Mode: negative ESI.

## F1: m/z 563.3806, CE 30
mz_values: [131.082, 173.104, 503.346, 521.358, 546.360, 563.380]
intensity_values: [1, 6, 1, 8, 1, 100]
ion: ["C5H11N2O2-", "C6H13N4O2-", null, "C29H49N2O6- (loss of CH2N2)", null, "C30H51N4O6- (precursor)"]
-> [M-H]- of C30H52N4O6; probably Arg-CA, CC(CCC(=O)NC(CCCNC(=N)N)C(=O)O)C1CCC2C3C(O)CC4CC(O)CCC4(C)C3CC(O)C12C or a near isomer. Likely class: Steroids and steroid derivatives. tR 230 s.

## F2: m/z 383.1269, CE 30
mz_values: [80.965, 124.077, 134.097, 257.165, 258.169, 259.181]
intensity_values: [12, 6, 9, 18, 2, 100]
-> Ranked ion formulas (unconfirmed): C17H23N2O6S-, score 0.51. The first would be C17H24N2O6S as [M-H]-. Assuming C17H23N2O6S-: fragment formulas: 259.181 C16H23N2O-, 257.165 C16H21N2O-, 134.097 C9H12N-, 124.077 C7H10NO-, 80.965 HO3S-. tR 229 s.

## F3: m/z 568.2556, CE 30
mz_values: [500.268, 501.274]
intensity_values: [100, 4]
ion: ["C25H42NO7S- (loss of CHNaO2)", null]
-> Ion formula probably C26H43NNaO9S-. Another ion of the same compound would help confirm this. tR 229 s.

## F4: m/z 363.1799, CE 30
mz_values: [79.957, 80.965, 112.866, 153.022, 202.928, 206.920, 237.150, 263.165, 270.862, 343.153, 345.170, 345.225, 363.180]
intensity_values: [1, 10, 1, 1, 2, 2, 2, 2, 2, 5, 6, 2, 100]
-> Ion formula C20H27O6-; adduct and structure open. This scan alone may not settle the call. tR 229 s.

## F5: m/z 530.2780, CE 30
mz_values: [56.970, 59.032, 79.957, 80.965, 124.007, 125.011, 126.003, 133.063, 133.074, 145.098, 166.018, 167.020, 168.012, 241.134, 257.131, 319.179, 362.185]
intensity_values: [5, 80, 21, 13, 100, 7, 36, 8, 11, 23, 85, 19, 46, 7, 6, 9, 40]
ion: [null, null, null, "HO3S-", "C2H6NO3S-", null, null, null, null, null, "C4H8NO4S-", null, "C7H6NO2S-", null, null, null, null]
-> Ion formula probably C26H44NO8S-. tR 229 s.

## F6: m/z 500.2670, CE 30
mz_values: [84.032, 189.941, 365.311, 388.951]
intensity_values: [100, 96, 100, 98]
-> Ion formula probably C25H42NO7S-. This scan alone may not settle the call. Much of the strong signal is not assigned to this ion. tR 230 s.

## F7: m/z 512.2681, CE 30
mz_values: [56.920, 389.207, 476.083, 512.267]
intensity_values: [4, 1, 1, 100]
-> Ion formula probably C26H42NO7S-. Another ion of the same compound would help confirm this. tR 229 s.

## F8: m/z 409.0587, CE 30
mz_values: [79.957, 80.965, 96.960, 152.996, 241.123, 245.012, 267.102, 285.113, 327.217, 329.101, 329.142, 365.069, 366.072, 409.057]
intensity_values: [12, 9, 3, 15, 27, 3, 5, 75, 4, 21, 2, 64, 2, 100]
ion: [null, "HO3S-", null, null, "C16H17O2- (loss of C2O7S)", "C9H9O6S- (loss of C9H8O3)", "C17H15O3- (loss of CH2O6S)", "C17H17O4- (loss of CO5S)", null, null, null, "C17H17O7S- (loss of CO2)", null, "C18H17O9S- (precursor)"]
-> C18H17O9S-; most likely C18H18O9S as [M-H]-. No structure assigned. This scan alone may not settle the call. tR 229 s.

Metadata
Species: Mus musculus
Instrument: Thermo Orbitrap Exploris 120
Extract: 80% methanol-water
Material: ileal contents
Strain: C57BL/6J
Dose: 0 mg/kg
Treatment: saline control (gavage)
Time: 8 weeks
Title: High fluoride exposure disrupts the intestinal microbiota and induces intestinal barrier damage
